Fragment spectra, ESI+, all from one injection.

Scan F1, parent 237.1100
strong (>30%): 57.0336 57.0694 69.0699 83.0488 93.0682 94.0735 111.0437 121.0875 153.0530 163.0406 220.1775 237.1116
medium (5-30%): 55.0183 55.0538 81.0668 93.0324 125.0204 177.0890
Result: The ion is C13H17O4+. RT = 1011 s

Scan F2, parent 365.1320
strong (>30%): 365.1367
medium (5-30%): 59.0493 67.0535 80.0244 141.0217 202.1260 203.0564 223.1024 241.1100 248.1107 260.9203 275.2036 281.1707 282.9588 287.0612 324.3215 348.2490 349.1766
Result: Best ion formula, uncertain: C20H22NaO5+. This scan alone may not settle the call. RT = 1013 s

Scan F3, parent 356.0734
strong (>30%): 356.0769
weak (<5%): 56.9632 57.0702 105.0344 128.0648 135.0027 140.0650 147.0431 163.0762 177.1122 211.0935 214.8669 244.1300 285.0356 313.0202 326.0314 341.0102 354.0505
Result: Best ion formula, uncertain: C16H14ClF3N3O+. This scan alone may not settle the call. RT = 1016 s

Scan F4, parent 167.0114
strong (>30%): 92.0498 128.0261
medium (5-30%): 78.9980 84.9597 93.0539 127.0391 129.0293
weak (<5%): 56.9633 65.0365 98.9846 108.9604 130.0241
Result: Formula: undetermined. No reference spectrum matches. RT = 1018 s

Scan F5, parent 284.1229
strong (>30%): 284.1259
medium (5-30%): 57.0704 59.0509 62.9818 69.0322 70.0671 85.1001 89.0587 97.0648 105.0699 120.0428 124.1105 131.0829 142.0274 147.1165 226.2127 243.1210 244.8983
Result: Low-mass fragments fit 105.0699 C8H9+, 97.0648 C6H9O+, 57.0704 C4H9+. Formula: undetermined. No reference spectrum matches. RT = 1020 s

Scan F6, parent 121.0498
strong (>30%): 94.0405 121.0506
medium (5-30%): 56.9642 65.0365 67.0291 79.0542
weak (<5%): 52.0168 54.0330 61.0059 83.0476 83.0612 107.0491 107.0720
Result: [M+H]+ of C5H4N4; best candidate, uncertain: Purine, c1ncc2nc[nH]c2n1. Estimated probability 0.69. RT = 1023 s.
Annotated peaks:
m/z 121.0506 C5H5N4+ (precursor)
m/z 94.0405 C4H4N3+
m/z 67.0291 C3H3N2+
Ranked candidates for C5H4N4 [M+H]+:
Purine, c1ncc2nc[nH]c2n1 0.69
2,4,7,8-tetrazabicyclo[4.2.1]nona-1(8),2,4,6(9)-tetraene, C1=NC=Nc2cc1[nH]n2 0.03
not listed 0.28

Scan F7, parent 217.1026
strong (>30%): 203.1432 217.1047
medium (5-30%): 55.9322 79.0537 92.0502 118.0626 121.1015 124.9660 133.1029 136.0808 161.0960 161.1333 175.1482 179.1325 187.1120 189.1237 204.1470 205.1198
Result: Low-mass fragments fit 121.1015 C9H13+, 79.0537 C6H7+. Formula: undetermined. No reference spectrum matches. RT = 1025 s

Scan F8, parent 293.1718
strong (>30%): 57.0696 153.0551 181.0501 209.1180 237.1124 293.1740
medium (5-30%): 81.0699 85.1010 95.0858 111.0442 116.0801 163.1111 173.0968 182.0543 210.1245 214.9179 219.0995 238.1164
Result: Neutral losses: C4H8 to 237.1124. Tentative formulas, best first: C17H25O4+, score 0.68. Top candidate: [M+H]+ of C17H24O4. If C17H25O4+: peaks explained: 237.1124 C13H17O4+, 209.1180 C12H17O3+, 181.0501 C9H9O4+, 173.0968 C12H13O+, 163.1111 C11H15O+, 153.0551 C8H9O3+, 111.0442 C6H7O2+, 95.0858 C7H11+, 85.1010 C6H13+, 81.0699 C6H9+, 57.0696 C4H9+. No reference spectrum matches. RT = 1028 s

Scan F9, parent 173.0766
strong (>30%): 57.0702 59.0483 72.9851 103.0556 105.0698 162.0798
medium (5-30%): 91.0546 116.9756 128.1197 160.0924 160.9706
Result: Low-mass fragments fit 59.0483 C3H7O+, 57.0702 C4H9+. Formula: undetermined. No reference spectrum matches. RT = 1029 s

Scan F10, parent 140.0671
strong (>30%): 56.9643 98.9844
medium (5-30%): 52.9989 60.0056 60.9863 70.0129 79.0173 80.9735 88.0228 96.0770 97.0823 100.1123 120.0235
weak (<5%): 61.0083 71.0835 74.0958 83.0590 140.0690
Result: Best ion formula, uncertain: C5H11NNaO2+. This spectrum alone may not be enough to confirm it. Some main peaks are unassigned, so the spectrum may be mixed. RT = 1031 s

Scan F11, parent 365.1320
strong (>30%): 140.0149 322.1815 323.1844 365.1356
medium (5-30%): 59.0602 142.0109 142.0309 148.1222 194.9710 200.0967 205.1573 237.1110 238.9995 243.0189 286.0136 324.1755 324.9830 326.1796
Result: Best ion formula, uncertain: C20H22NaO5+. This scan alone may not settle the call. Some main peaks are unassigned, so the spectrum may be mixed. RT = 1036 s

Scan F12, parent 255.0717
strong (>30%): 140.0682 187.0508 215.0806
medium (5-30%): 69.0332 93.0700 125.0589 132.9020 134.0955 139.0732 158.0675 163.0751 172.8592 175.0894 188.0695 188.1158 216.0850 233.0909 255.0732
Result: [M+Na]+ of C12H12N2O3; best candidate, uncertain: nalidixic acid, CCn1cc(C(=O)O)c(=O)c2ccc(C)nc21. Estimated probability 0.61. RT = 1038 s.
Annotated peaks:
m/z 255.0732 C12H12N2NaO3+ (precursor)
m/z 215.0806 C12H11N2O2+
m/z 188.0695 C11H10NO2+
m/z 187.0508 C10H7N2O2+
m/z 163.0751 C10H11O2+
m/z 134.0955 C9H12N+
m/z 125.0589 C7H9O2+
m/z 93.0700 C7H9+
m/z 69.0332 C4H5O+
Ranked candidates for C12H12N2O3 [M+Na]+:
nalidixic acid, CCn1cc(C(=O)O)c(=O)c2ccc(C)nc21 0.61
not listed 0.39

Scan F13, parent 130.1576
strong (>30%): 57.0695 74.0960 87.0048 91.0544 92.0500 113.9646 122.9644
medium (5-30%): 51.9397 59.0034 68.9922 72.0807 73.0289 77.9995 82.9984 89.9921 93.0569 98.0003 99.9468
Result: Best ion formula, uncertain: C8H20N+. This scan alone may not settle the call. Some main peaks are unassigned, so the spectrum may be mixed. RT = 1039 s

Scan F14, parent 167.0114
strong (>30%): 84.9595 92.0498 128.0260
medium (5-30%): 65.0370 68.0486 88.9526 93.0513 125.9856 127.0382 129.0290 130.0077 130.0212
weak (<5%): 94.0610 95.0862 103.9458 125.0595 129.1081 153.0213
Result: Formula: undetermined. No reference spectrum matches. RT = 1041 s

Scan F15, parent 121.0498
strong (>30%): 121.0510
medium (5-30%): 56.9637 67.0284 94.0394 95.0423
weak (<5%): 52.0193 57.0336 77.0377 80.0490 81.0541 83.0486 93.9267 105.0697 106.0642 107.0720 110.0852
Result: Ion C5H5N4+, likely [M+H]+ of C5H4N4; structure open. This spectrum alone may not be enough to confirm it. Estimated probability 0.70. RT = 1043 s.
Annotated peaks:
m/z 121.0510 C5H5N4+ (precursor)
m/z 94.0394 C4H4N3+
m/z 67.0284 C3H3N2+
Ranked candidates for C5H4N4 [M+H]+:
Purine, c1ncc2nc[nH]c2n1 0.51
not listed 0.49

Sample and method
Organism or sample type: Streptomyces sp.
Sample metadata: material: culture broth; strain: CBMAI 2043; medium: GYM
Project: Endophytic Streptomyces sp. CBMAI 2043
